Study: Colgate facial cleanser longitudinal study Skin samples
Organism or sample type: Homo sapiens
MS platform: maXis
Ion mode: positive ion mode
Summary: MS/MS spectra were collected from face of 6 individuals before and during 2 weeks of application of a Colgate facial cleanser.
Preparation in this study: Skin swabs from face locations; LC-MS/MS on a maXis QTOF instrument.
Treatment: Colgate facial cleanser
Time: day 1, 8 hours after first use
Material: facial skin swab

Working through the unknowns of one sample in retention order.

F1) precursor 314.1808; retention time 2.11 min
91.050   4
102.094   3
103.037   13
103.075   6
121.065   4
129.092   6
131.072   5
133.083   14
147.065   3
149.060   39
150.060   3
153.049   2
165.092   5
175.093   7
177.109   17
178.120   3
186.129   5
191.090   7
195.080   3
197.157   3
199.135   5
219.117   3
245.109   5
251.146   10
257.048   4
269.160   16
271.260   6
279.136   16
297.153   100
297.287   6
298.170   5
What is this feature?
Losses from the precursor: NH3 to 297.153, CH3NO to 269.160. Ion C12H28NO8+, likely [M+NH4]+ of C12H24O8; structure open. This scan alone may not settle the call.

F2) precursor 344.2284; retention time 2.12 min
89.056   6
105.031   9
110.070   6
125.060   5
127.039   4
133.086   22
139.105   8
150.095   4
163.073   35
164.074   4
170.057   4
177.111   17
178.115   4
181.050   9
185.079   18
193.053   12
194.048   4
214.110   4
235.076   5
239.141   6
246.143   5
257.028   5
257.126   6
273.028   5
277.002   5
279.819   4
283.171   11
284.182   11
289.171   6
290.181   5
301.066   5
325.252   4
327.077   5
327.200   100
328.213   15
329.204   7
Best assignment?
[M+NH4]+ of C14H30O8; best candidate, uncertain: heptaethylene glycol, OCCOCCOCCOCCOCCOCCOCCO. This scan alone may not settle the call.
Candidates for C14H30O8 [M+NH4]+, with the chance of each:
heptaethylene glycol, OCCOCCOCCOCCOCCOCCOCCO 0.55
not listed 0.45

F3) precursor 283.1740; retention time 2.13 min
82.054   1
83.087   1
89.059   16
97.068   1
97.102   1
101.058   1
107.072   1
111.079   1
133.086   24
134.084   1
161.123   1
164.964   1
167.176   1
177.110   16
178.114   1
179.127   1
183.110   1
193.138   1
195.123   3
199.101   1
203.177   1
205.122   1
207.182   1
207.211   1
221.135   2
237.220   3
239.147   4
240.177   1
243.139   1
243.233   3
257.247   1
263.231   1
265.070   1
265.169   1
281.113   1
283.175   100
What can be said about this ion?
[M+H]+ of C12H26O7; a weak lead is Hexaethylene glycol, OCCOCCOCCOCCOCCOCCO or something close to it. Likely class: Organooxygen compounds. This scan alone may not settle the call.
Candidates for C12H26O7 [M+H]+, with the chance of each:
Hexaethylene glycol, OCCOCCOCCOCCOCCOCCO 0.35
not listed 0.65

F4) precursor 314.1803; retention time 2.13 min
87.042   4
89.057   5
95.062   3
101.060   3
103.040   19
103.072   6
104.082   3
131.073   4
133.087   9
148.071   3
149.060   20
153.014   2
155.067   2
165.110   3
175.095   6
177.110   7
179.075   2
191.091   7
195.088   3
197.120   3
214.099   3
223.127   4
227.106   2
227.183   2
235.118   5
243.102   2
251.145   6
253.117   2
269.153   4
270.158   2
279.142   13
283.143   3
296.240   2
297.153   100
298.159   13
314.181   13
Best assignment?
Losses from the precursor: NH3 to 297.153. Ion C12H28NO8+, likely [M+NH4]+ of C12H24O8; structure open. This scan alone may not settle the call.

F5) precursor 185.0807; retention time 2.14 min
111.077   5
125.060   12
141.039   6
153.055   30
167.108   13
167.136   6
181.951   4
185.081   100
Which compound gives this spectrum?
Losses from the precursor: CH4O to 153.055, C2H4O2 to 125.060. Main product ions: 153.055 C8H9O3+, 125.060 C7H9O2+. Ion C9H13O4+, likely [M+H]+ of C9H12O4; structure open.
Candidates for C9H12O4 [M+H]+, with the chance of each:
C=C(C)C(=O)C(=CC(=O)OC)OC (in silico) 0.12
COC(=O)C1=C(O)C(C)C=C(O)C1 0.04
2-[3-(methoxymethyl)furan-2-yl]propanoic acid, COCc1ccoc1C(C)C(=O)O 0.03
not listed 0.81

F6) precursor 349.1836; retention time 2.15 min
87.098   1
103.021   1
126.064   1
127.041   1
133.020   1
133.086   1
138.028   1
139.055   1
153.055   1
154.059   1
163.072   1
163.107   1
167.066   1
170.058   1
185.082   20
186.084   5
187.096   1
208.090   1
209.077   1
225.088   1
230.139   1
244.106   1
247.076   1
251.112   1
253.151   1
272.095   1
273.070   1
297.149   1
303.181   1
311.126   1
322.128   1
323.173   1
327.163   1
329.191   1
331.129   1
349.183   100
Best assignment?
Ion formula probably C14H30NaO8+. Another ion of the same compound would help confirm this.

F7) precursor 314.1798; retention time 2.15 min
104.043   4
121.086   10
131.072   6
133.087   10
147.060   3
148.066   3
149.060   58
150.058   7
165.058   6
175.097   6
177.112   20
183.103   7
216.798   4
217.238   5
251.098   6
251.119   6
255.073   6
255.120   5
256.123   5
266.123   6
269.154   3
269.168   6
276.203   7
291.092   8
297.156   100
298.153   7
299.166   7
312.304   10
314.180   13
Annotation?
Composition C12H28NO8+; not identified further. This scan alone may not settle the call.

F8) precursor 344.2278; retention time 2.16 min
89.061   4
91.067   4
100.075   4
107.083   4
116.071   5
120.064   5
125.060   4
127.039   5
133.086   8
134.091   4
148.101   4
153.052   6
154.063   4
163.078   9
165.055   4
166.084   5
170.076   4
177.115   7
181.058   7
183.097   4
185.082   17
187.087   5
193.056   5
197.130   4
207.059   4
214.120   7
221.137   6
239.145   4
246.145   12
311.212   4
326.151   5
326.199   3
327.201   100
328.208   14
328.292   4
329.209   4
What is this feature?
Losses from the precursor: NH3 to 327.201. [M+NH4]+ of C14H30O8; best candidate, uncertain: heptaethylene glycol, OCCOCCOCCOCCOCCOCCOCCO. This scan alone may not settle the call.
Candidates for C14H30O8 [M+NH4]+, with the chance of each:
heptaethylene glycol, OCCOCCOCCOCCOCCOCCOCCO 0.57
not listed 0.43
